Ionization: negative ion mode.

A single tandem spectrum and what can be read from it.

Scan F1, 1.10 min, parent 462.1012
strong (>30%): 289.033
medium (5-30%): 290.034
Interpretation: Ion C14H25NO14P-, likely [M-H]- of C14H26NO14P; structure open. Likely class: Organooxygen compounds. This scan alone may not settle the call.
Peak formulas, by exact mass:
  289.033 = C7H14O10P-
Candidates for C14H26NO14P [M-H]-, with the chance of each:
  CC(=O)NC1C(O)OC(CO)C(OC2OC(CO)C(O)C(O)C2OP(=O)(O)O)C1O 0.25
  CC(=O)NC1C(OC2C(O)C(O)C(O)C(OP(=O)(O)O)C2O)OC(CO)C(O)C1O 0.13
  CC(=O)NC1C(O)OC(CO)C(OC2OC(CO)C(OP(=O)(O)O)C(O)C2O)C1O 0.08
  CC(=O)NC1C(OP(=O)(O)O)OC(CO)C(OC2OC(CO)C(O)C(O)C2O)C1O 0.07
  not listed 0.47
